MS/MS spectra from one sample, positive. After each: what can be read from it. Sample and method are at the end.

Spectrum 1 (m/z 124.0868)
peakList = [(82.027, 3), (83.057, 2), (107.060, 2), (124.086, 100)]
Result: The ion is C6H10N3+. Retention 9.8 min.

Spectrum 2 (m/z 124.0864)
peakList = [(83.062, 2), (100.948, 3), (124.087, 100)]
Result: The ion is C6H10N3+. A better scan would help confirm this. Retention 9.9 min.

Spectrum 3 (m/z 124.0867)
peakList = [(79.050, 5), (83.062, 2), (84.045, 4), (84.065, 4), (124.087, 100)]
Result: Best ion formula, uncertain: C6H10N3+. Retention 9.9 min.

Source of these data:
Organism: Homo sapiens
Mass spectrometer: maXis
Clinical group: healthy
Method: reverse phase C18, ESI positive, maXis II
Material: feces
Extract: methanol-water (1:1)
Data set: twin study
